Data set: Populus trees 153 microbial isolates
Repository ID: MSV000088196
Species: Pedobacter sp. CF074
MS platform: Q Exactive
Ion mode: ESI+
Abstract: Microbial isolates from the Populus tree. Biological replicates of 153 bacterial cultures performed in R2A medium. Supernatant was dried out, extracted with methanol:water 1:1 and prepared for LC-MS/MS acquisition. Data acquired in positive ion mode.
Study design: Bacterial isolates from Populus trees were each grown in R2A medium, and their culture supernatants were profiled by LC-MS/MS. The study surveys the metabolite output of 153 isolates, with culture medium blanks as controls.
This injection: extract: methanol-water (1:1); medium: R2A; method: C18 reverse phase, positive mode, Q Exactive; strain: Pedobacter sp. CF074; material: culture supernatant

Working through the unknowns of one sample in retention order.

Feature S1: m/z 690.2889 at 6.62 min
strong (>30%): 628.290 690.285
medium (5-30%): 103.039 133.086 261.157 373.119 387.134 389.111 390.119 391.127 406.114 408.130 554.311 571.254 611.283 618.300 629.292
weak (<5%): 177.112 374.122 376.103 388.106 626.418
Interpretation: By mass alone: 133.086 C6H13O3+, 103.039 C4H7O3+.

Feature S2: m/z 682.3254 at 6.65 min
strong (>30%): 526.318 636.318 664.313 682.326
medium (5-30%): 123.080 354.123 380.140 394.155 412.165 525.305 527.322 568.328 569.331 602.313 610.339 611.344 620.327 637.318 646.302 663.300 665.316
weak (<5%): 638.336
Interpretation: Neutral losses: H2O to 664.313, 2 H2O to 646.302. By mass alone: 123.080 C8H11O+.

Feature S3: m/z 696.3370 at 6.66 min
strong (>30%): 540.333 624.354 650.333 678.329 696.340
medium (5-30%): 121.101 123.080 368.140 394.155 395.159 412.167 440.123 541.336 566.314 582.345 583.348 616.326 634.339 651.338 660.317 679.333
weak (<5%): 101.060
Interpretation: Neutral losses: 2 H2O to 660.317, CH2O2 to 650.333. By mass alone: 123.080 C8H11O+, 121.101 C9H13+.

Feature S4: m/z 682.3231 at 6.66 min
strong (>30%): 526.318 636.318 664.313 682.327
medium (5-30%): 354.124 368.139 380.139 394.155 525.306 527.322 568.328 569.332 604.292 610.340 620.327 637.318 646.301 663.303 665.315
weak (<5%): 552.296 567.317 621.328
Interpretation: Neutral losses: H2O to 664.313, 2 H2O to 646.301, CH2O2 to 636.318.

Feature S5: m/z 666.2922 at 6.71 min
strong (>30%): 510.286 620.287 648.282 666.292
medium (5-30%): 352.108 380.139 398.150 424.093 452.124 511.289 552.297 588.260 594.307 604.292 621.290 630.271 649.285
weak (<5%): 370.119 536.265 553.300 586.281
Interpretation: Neutral losses: H2O to 648.282, 2 H2O to 630.271, CH2O2 to 620.287.

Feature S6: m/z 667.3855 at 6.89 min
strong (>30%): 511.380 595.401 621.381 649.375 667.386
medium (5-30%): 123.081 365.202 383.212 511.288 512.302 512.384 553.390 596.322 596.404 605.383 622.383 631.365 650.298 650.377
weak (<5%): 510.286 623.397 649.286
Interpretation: Neutral losses: H2O to 649.375, 2 H2O to 631.365, CH2O2 to 621.381. By mass alone: 123.081 C8H11O+.

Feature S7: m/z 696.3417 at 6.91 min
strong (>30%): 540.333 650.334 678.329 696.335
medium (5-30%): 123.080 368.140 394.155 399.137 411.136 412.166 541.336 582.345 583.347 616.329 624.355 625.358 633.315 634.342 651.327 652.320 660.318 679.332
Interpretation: Ranked ion formulas (unconfirmed): C42H47N3NaO5+, score 0.20. Neutral losses: H2O to 678.329. By mass alone: 123.080 C8H11O+.

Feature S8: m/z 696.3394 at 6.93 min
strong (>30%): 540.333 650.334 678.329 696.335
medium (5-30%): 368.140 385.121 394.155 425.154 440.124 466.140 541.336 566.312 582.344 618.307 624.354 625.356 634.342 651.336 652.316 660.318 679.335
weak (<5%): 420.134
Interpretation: Neutral losses: H2O to 678.329, 2 H2O to 660.318, CH2O2 to 650.334.

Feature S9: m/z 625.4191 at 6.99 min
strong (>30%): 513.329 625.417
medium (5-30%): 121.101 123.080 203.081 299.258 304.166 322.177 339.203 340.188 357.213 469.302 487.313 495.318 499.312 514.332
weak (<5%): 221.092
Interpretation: Ion formula probably C32H57N4O8+. Estimated probability 0.72.

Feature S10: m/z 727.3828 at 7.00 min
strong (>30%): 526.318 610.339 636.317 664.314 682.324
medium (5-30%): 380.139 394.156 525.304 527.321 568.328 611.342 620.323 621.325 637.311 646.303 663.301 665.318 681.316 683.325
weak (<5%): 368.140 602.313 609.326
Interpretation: Neutral losses: C2H7N to 682.324, C3H9NO2 to 636.317.

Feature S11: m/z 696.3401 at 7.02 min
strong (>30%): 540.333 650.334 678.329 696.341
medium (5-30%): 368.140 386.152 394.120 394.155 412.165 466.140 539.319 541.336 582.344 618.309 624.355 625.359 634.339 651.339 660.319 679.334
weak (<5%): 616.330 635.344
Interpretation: Neutral losses: H2O to 678.329, 2 H2O to 660.319, CH2O2 to 650.334.

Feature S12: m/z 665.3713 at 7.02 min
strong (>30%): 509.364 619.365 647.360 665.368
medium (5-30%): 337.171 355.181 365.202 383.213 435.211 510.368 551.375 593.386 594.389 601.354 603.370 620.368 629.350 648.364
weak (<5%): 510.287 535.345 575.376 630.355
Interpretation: Neutral losses: H2O to 647.360, 2 H2O to 629.350, CH2O2 to 619.365.

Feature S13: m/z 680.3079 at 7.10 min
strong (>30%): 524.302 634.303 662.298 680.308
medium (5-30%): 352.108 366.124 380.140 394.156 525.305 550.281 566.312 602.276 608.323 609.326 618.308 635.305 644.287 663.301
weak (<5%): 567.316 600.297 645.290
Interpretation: Ranked ion formulas (unconfirmed): C37H45F2N3O5P+, score 0.50. Neutral losses: H2O to 662.298, 2 H2O to 644.287, CH2O2 to 634.303.

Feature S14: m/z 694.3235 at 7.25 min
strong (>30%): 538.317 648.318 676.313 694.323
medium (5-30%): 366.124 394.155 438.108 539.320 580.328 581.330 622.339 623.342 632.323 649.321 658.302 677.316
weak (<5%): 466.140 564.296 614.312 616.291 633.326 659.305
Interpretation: Ranked ion formulas (unconfirmed): C38H47F2N3O5P+, score 0.50. Neutral losses: H2O to 676.313, 2 H2O to 658.302, CH2O2 to 648.318.

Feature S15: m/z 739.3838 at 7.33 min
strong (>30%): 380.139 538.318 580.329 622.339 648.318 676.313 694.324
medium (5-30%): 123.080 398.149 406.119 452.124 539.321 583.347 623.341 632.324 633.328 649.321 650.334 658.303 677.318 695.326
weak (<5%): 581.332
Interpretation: Neutral losses: C2H7N to 694.324, C3H9NO2 to 648.318. By mass alone: 123.080 C8H11O+.

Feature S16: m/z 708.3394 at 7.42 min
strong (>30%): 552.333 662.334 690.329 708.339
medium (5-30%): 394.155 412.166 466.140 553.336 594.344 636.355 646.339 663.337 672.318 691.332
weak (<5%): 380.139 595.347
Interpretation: Ranked ion formulas (unconfirmed): C40H49ClF2N3O4+, score 0.70. If right, neutral C40H48ClF2N3O4, [M+H]+. Neutral losses: H2O to 690.329, 2 H2O to 672.318, CH2O2 to 662.334.

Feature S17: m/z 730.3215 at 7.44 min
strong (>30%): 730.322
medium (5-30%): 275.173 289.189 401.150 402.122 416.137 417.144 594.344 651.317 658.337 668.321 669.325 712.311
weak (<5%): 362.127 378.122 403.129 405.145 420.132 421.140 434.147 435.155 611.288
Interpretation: Neutral losses: H2O to 712.311.

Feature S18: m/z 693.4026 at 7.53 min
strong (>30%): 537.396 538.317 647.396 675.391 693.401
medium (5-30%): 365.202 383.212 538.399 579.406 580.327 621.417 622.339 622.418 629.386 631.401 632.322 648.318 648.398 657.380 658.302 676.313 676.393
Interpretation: Neutral losses: H2O to 675.391, 2 H2O to 657.380, CH2O2 to 647.396.

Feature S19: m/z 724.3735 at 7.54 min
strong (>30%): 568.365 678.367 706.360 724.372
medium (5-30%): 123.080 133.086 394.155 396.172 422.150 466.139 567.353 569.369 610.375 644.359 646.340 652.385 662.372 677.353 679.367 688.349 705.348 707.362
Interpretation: Neutral losses: CH2O2 to 678.367. By mass alone: 133.086 C6H13O3+, 123.080 C8H11O+.

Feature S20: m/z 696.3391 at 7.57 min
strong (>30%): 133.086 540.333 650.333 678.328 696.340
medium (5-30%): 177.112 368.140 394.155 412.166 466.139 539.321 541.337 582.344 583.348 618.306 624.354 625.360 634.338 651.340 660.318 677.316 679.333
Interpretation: Neutral losses: H2O to 678.328, 2 H2O to 660.318, CH2O2 to 650.333. By mass alone: 133.086 C6H13O3+.

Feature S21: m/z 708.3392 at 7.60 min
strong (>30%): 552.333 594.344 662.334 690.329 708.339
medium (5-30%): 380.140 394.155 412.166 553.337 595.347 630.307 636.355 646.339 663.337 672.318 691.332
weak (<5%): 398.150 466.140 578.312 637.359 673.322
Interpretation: Neutral losses: H2O to 690.329, 2 H2O to 672.318, CH2O2 to 662.334.

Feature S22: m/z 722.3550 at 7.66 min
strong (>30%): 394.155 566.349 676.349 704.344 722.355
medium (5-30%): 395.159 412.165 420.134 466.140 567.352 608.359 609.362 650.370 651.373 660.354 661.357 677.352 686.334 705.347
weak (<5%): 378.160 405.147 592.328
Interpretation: Neutral losses: H2O to 704.344, 2 H2O to 686.334, CH2O2 to 676.349.
